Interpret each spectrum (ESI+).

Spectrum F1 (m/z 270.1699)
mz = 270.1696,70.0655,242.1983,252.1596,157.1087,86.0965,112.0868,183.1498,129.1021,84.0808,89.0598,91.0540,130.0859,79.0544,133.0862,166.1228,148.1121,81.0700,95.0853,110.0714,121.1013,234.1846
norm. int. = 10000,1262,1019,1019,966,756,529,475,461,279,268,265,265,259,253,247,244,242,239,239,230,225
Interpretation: Mass differences fit H2O to 252.1596. By mass alone: 166.1228 C10H16NO+, 148.1121 C10H14N+, 133.0862 C6H13O3+, 121.1013 C9H13+, 112.0868 C5H10N3+, 110.0714 C5H8N3+, 95.0853 C7H11+, 91.0540 C7H7+, 89.0598 C4H9O2+, 86.0965 C5H12N+, 84.0808 C5H10N+, 81.0700 C6H9+, 79.0544 C6H7+, 70.0655 C4H8N+. No confident formula. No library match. It comes off at 95 s.

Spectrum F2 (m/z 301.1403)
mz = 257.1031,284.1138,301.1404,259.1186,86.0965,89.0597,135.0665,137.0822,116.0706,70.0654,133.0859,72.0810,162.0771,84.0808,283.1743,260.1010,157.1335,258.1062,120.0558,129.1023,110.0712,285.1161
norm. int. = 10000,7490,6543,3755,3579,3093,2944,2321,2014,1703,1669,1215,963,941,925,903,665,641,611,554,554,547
label = C13H13N4O2+ (CH4N2 lost),C14H14N5O2+ (NH3 lost),C14H17N6O2+ (precursor),C13H15N4O2+ (CH2N2 lost),C5H12N+,-,C6H7N4+,C6H9N4+,C5H10NO2+,C4H8N+,-,C4H10N+,C7H8N5+,C5H10N+,-,-,-,-,C6H6N3+,C6H13N2O+,C5H8N3+,-
Interpretation: Ion formula probably C14H17N6O2+. Estimated probability 0.66. It comes off at 91 s.

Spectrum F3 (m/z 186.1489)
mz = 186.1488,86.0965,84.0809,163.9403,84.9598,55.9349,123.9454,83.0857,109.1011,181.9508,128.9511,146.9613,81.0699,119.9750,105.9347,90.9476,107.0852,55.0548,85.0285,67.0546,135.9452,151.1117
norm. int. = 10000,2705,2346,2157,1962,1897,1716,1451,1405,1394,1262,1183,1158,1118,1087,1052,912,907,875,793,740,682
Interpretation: Ion formula probably C10H20NO2+. It comes off at 101 s.

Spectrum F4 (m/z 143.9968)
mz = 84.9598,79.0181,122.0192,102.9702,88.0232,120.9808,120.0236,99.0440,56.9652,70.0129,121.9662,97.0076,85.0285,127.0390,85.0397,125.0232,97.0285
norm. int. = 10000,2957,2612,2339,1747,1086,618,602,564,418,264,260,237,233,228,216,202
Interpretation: Reads as inorganic or metal-containing ion. A better scan would help confirm this. Estimated probability 0.78. It comes off at 100 s.

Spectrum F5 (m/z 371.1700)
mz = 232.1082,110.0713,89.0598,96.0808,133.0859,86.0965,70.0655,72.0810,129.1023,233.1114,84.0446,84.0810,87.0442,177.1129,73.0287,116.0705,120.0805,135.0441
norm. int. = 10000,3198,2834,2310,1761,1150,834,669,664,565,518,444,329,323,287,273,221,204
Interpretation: By mass alone: 133.0859 C6H13O3+, 129.1023 C6H13N2O+, 110.0713 C5H8N3+, 96.0808 C6H10N+, 89.0598 C4H9O2+, 86.0965 C5H12N+, 84.0446 C4H6NO+, 72.0810 C4H10N+, 70.0655 C4H8N+. Candidate ion formulas, none certain: C19H23N4O4+ (score 0.12, explains 96%). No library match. It comes off at 100 s.

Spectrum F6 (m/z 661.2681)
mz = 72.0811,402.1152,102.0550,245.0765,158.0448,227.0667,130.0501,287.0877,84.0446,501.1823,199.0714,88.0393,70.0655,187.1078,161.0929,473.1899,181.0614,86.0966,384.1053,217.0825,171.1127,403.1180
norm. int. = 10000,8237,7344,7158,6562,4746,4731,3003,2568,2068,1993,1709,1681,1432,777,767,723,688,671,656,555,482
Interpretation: By mass alone: 171.1127 C8H15N2O2+, 158.0448 C6H8NO4+, 130.0501 C5H8NO3+, 102.0550 C4H8NO2+, 88.0393 C3H6NO2+, 86.0966 C5H12N+, 84.0446 C4H6NO+, 72.0811 C4H10N+, 70.0655 C4H8N+. No confident formula. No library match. It comes off at 95 s.

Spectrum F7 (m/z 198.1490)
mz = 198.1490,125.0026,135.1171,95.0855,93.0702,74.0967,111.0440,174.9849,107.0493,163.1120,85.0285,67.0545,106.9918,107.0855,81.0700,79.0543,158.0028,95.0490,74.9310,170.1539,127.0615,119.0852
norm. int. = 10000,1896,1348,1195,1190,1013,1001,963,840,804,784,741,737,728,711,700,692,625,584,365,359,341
label = C11H20NO2+ (precursor),-,C10H15+ (CH5NO2 lost),C7H11+,C7H9+,C4H12N+,C6H7O2+ (C5H13N lost),-,C7H7O+ (C4H13NO lost),C11H15O+ (H2O + NH3 lost),C4H5O2+,C5H7+,-,C8H11+ (C3H9NO2 lost),C6H9+,C6H7+,-,C6H7O+,-,C10H20NO+ (CO lost),-,C9H11+ (C2H9NO2 lost)
Interpretation: Ion formula probably C11H20NO2+. Estimated probability 0.68. It comes off at 93 s.
Candidates, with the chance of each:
Dihydroactinidiolide, CC1(C)CCCC2(C)OC(=O)C=C12 as [M+NH4]+ (0.08)
4-amino-8-methylspiro[4.4]nonane-1-carboxylic acid, CC1CCC2(C1)C(N)CCC2C(=O)O as [M+H]+ (0.03)
3-amino-6,7-dimethylspiro[3.4]octane-1-carboxylic acid, CC1CC2(CC1C)C(N)CC2C(=O)O as [M+H]+ (0.03)
something else (0.86)

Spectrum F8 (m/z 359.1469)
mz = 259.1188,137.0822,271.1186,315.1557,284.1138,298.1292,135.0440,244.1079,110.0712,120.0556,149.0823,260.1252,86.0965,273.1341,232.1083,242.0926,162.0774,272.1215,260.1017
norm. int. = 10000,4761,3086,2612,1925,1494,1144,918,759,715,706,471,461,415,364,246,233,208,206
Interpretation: By mass alone: 149.0823 C7H9N4+, 137.0822 C6H9N4+, 120.0556 C6H6N3+, 110.0712 C5H8N3+. No confident formula. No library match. It comes off at 100 s.

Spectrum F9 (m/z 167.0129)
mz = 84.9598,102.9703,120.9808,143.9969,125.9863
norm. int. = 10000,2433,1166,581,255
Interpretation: Reads as inorganic or metal-containing ion. Estimated probability 0.80. It comes off at 91 s.

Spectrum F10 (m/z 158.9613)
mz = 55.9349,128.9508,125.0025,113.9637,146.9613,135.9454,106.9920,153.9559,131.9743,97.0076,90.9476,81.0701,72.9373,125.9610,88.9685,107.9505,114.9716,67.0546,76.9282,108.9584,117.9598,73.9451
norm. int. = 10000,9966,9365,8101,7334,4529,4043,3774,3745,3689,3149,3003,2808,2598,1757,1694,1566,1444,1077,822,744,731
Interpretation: Reads as inorganic or metal-containing ion. Estimated probability 0.80. It comes off at 97 s.

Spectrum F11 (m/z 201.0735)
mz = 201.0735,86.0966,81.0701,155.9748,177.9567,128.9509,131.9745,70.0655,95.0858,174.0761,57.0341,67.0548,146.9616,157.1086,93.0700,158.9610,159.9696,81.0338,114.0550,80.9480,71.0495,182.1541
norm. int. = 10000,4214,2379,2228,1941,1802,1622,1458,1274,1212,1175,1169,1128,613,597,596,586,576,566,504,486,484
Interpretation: Reads as inorganic or metal-containing ion. A better scan would help confirm this. Estimated probability 0.78. It comes off at 94 s.

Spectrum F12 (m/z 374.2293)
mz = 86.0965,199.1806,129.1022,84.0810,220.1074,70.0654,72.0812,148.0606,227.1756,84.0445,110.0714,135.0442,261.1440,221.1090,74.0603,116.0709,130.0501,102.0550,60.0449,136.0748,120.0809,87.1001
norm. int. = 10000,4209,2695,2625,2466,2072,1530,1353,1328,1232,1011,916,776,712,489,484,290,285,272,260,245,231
label = C5H12N+,C11H23N2O+,C6H13N2O+,C5H10N+,-,C4H8N+,C4H10N+,C5H10NO4+,C12H23N2O2+,C4H6NO+,C5H8N3+,C8H7O2+,C11H21N2O5+,-,C3H8NO+,C5H10NO2+,-,-,-,-,-,-
Interpretation: Tentatively Ile-Ile-Glu, CCC(C)C(N)C(=O)NC(C(=O)NC(CCC(=O)O)C(=O)O)C(C)CC or a related isomer (C17H31N3O6, [M+H]+). Estimated probability 0.51. It comes off at 93 s.
Candidates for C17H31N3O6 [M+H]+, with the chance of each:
Ile-Ile-Glu, CCC(C)C(N)C(=O)NC(C(=O)NC(CCC(=O)O)C(=O)O)C(C)CC (0.16)
Leu-Leu-Glu, CC(C)CC(N)C(=O)NC(CC(C)C)C(=O)NC(CCC(=O)O)C(=O)O (0.10)
Ile-Leu-Glu, CCC(C)C(N)C(=O)NC(CC(C)C)C(=O)NC(CCC(=O)O)C(=O)O (0.07)
Leu-Ile-Glu, CCC(C)C(NC(=O)C(N)CC(C)C)C(=O)NC(CCC(=O)O)C(=O)O (0.05)
something else (0.62)

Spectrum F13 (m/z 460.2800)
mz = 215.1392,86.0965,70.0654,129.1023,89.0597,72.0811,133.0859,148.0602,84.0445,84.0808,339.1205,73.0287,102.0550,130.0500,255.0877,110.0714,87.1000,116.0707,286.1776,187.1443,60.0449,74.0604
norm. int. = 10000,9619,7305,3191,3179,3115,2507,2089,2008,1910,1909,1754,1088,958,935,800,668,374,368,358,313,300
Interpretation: By mass alone: 133.0859 C6H13O3+, 130.0500 C5H8NO3+, 129.1023 C6H13N2O+, 110.0714 C5H8N3+, 102.0550 C4H8NO2+, 89.0597 C4H9O2+, 86.0965 C5H12N+, 84.0808 C5H10N+, 84.0445 C4H6NO+, 73.0287 C3H5O2+, 72.0811 C4H10N+, 70.0654 C4H8N+. Candidate ion formulas, none certain: C25H38N3O5+ (score 0.47, explains 89%). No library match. It comes off at 95 s.

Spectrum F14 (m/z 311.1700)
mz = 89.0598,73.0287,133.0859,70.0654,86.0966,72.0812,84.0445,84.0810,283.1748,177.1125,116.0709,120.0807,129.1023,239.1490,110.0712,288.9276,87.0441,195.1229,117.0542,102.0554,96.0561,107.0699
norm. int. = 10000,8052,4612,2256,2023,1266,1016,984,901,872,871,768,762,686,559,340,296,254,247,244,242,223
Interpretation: By mass alone: 133.0859 C6H13O3+, 129.1023 C6H13N2O+, 120.0807 C8H10N+, 116.0709 C5H10NO2+, 110.0712 C5H8N3+, 89.0598 C4H9O2+, 86.0966 C5H12N+, 84.0810 C5H10N+, 84.0445 C4H6NO+, 73.0287 C3H5O2+, 72.0812 C4H10N+, 70.0654 C4H8N+. Candidate ion formulas, none certain: C14H23N4O4+ (score 0.09, explains 88%). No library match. It comes off at 97 s.

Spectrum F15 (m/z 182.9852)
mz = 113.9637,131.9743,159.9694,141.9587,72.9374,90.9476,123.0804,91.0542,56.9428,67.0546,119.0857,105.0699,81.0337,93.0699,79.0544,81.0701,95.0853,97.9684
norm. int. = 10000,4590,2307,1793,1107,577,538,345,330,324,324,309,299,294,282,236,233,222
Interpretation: Reads as inorganic or metal-containing ion. Estimated probability 0.80. It comes off at 102 s.

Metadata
Source given for the study: environmental samples
Instrument: Q Exactive
Preparation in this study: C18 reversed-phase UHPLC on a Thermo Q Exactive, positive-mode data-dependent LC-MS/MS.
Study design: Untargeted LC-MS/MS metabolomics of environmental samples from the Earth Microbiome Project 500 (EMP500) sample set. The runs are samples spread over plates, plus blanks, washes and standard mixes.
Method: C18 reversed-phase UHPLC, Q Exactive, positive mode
Dataset: EMP 500 Metabolomics
Accession: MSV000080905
